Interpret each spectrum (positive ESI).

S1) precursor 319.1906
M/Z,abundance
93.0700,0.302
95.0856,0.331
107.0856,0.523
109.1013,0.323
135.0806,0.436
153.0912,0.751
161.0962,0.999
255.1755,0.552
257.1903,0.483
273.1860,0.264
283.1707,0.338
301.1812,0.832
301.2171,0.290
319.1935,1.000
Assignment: Mass differences fit H2O to 301.1812, 2 H2O to 283.1707, CH2O2 to 273.1860, CH2O2 + H2O to 255.1755. Small ions: 153.0912 C9H13O2+, 135.0806 C9H11O+, 109.1013 C8H13+, 107.0856 C8H11+, 95.0856 C7H11+, 93.0700 C7H9+. No formula scored well. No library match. Retention 9.8 min.

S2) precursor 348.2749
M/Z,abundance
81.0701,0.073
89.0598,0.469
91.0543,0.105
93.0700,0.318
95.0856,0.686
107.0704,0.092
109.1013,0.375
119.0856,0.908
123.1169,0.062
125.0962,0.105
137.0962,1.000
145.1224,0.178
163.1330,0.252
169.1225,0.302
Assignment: Ion formula C18H38NO5+; adduct and structure open. This scan alone may not settle the call. Estimated probability 0.91. Retention 10.1 min.
Peaks:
  169.1225 C10H17O2+
  163.1330 C8H19O3+
  145.1224 C8H17O2+
  137.0962 C9H13O+
  125.0962 C8H13O+
  123.1169 C9H15+
  119.0856 C9H11+
  109.1013 C8H13+
  107.0704 C4H11O3+
  95.0856 C7H11+
  93.0700 C7H9+
  91.0543 C7H7+
  81.0701 C6H9+

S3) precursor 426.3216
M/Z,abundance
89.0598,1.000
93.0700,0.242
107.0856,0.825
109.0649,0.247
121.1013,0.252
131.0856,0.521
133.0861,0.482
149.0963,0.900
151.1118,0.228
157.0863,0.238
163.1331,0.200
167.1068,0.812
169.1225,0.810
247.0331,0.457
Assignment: Ion formula probably C24H44NO5+. Estimated probability 0.81. Retention 10.1 min.
Peaks:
  169.1225 C10H17O2+
  167.1068 C10H15O2+
  163.1331 C8H19O3+
  157.0863 C8H13O3+
  151.1118 C10H15O+
  149.0963 C10H13O+
  131.0856 C10H11+
  121.1013 C9H13+
  109.0649 C7H9O+
  107.0856 C8H11+
  93.0700 C7H9+

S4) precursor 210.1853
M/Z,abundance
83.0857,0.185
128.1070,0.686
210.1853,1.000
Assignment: C13H24NO+; most likely C13H23NO as [M+H]+. No structure assigned. Estimated probability 0.97. Retention 9.9 min.
Structure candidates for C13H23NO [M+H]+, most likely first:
  0.40 N,N-dicyclohexylformamide, O=CN(C1CCCCC1)C1CCCCC1
  0.07 N-cyclohexylcyclohexanecarboxamide, O=C(NC1CCCCC1)C1CCCCC1
  0.53 none of these
Peaks:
  210.1853 C13H24NO+ (precursor)
  128.1070 C7H14NO+ (loss of C6H10)
  83.0857 C6H11+

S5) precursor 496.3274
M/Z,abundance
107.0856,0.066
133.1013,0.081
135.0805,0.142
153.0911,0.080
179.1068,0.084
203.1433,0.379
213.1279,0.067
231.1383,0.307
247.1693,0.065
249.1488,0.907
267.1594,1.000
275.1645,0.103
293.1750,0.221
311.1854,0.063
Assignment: Ion formula probably C27H46NO7+. Estimated probability 0.81. Retention 9.9 min.
Peaks:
  311.1854 C17H27O5+
  293.1750 C17H25O4+
  275.1645 C17H23O3+
  267.1594 C15H23O4+
  249.1488 C15H21O3+
  247.1693 C16H23O2+
  231.1383 C15H19O2+
  213.1279 C15H17O+
  203.1433 C14H19O+
  179.1068 C11H15O2+
  153.0911 C9H13O2+
  135.0805 C9H11O+
  107.0856 C8H11+

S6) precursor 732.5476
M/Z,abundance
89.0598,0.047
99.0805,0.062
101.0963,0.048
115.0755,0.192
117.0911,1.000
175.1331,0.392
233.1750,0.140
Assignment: Likely PPG (12), CC(O)COC(C)COC(C)COC(C)COC(C)COC(C)COC(C)COC(C)COC(C)COC(C)COC(C)COC(C)CO (C36H74O13, [M+NH4]+). Likely class: Organooxygen compounds. Estimated probability 0.89. Retention 9.9 min.
Structure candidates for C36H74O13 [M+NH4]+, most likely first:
  0.89 PPG (12), CC(O)COC(C)COC(C)COC(C)COC(C)COC(C)COC(C)COC(C)COC(C)COC(C)COC(C)COC(C)CO
  0.11 none of these
Peaks:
  233.1750 C12H25O4+
  175.1331 C9H19O3+
  117.0911 C6H13O2+
  115.0755 C6H11O2+
  101.0963 C6H13O+
  99.0805 C6H11O+
  89.0598 C4H9O2+ (*COC(C)CO)

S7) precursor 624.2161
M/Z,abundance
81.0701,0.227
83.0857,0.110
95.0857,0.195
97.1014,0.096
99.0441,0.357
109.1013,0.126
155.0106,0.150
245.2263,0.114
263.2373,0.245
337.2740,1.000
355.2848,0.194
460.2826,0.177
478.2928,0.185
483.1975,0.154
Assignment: Mass differences fit C2H8NO4P to 483.1975. Small ions: 109.1013 C8H13+, 99.0441 C5H7O2+, 97.1014 C7H13+, 95.0857 C7H11+, 83.0857 C6H11+, 81.0701 C6H9+. No formula scored well. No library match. Retention 9.9 min.

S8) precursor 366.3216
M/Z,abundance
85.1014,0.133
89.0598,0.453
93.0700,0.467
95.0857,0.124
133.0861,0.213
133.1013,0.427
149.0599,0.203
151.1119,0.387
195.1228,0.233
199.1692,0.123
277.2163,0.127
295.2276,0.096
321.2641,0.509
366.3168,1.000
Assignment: Mass differences fit C2H7N to 321.2641. Small ions: 151.1119 C10H15O+, 95.0857 C7H11+, 93.0700 C7H9+, 89.0598 C4H9O2+, 85.1014 C6H13+. No formula scored well. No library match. Retention 10.1 min.

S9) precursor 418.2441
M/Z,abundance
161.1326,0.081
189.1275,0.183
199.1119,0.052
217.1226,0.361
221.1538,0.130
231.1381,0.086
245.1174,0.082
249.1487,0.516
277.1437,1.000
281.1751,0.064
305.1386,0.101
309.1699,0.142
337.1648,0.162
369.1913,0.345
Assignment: C20H36NO8+; most likely C20H32O8 as [M+NH4]+. No structure assigned. Some main peaks are unassigned, so the spectrum may be mixed. Retention 10.0 min.

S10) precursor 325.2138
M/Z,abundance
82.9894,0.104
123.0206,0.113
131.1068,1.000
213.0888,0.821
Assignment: Ion formula probably C15H34O5P+. Estimated probability 0.78. Retention 10.1 min.
Peaks:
  213.0888 C7H18O5P+
  131.1068 C7H15O2+
  123.0206 C3H8O3P+
  82.9894 H4O3P+

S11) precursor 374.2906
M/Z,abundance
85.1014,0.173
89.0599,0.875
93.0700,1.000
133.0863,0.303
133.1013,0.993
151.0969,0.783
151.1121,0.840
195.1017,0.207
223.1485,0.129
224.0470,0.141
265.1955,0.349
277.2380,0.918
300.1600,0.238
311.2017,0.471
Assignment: Ion formula probably C20H40NO5+. Estimated probability 0.85. Retention 10.0 min.
Structure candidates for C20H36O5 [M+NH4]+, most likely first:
  0.24 PGF1alpha (LMFA03010137), CCCCCC(O)C=CC1C(O)CC(O)C1CCCCCCC(=O)O
  0.76 none of these
Peaks:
  277.2380 C15H33O4+ (loss of C5H7NO)
  195.1017 C11H15O3+
  151.1121 C10H15O+
  151.0969 C6H15O4+
  93.0700 C7H9+
  85.1014 C6H13+

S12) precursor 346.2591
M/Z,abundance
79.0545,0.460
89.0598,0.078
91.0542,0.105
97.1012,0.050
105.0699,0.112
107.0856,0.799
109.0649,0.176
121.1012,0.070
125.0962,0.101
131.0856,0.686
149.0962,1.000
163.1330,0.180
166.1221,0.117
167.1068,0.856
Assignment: C18H36NO5+; most likely C18H32O5 as [M+NH4]+. No structure assigned. Estimated probability 0.89. Retention 9.9 min.
Peaks:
  167.1068 C10H15O2+
  166.1221 C10H16NO+
  163.1330 C8H19O3+
  149.0962 C10H13O+
  131.0856 C10H11+
  125.0962 C8H13O+
  121.1012 C9H13+
  109.0649 C7H9O+
  107.0856 C8H11+
  105.0699 C8H9+
  97.1012 C7H13+
  91.0542 C7H7+
  79.0545 C6H7+

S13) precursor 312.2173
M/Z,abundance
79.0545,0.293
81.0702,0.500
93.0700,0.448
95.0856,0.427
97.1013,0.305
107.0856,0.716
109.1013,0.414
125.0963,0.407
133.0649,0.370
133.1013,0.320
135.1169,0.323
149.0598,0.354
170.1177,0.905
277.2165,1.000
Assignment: Ion formula probably C17H30NO4+. Estimated probability 0.64. Retention 10.1 min.
Peaks:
  170.1177 C9H16NO2+
  149.0598 C9H9O2+
  135.1169 C10H15+
  133.0649 C9H9O+
  125.0963 C8H13O+
  109.1013 C8H13+
  107.0856 C8H11+
  97.1013 C7H13+
  95.0856 C7H11+
  93.0700 C7H9+
  81.0702 C6H9+
  79.0545 C6H7+

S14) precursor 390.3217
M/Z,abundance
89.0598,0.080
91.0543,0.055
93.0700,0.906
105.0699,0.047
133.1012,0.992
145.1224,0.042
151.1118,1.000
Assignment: C21H44NO5+; most likely C21H40O5 as [M+NH4]+. No structure assigned. This scan alone may not settle the call. Estimated probability 0.76. Retention 10.1 min.
Peaks:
  151.1118 C10H15O+
  145.1224 C8H17O2+
  105.0699 C8H9+
  93.0700 C7H9+
  91.0543 C7H7+

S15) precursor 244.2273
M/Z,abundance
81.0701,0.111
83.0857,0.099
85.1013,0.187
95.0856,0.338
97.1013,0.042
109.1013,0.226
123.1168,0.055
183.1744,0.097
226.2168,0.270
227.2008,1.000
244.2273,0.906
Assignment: Tentatively N-lauroylethanolamine, CCCCCCCCCCCC(=O)NCCO or a related isomer (C14H29NO2, [M+H]+). Likely class: Organonitrogen compounds. Estimated probability 0.52. Retention 9.9 min.
Structure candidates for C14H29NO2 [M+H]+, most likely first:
  0.52 N-lauroylethanolamine, CCCCCCCCCCCC(=O)NCCO
  0.11 N-(3-hydroxypropyl)undecanamide, CCCCCCCCCCC(=O)NCCCO
  0.05 2-aminoethyl dodecanoate, CCCCCCCCCCCC(=O)OCCN
  0.32 none of these
Peaks:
  244.2273 C14H30NO2+ (precursor)
  227.2008 C14H27O2+ (loss of NH3)
  226.2168 C14H28NO+ (loss of H2O)
  183.1744 C12H23O+ (loss of C2H7NO)
  123.1168 C9H15+
  109.1013 C8H13+
  97.1013 C7H13+
  95.0856 C7H11+
  85.1013 C6H13+
  83.0857 C6H11+
  81.0701 C6H9+

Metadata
Source given for the study: environmental samples
MS platform: Q Exactive
Study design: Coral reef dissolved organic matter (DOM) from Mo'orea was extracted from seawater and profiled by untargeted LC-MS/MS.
Material: seawater DOM (PPL extract)
Method: Q Exactive LC-MS/MS, PPL extract
Setting: coral reef, Mo'orea
Project: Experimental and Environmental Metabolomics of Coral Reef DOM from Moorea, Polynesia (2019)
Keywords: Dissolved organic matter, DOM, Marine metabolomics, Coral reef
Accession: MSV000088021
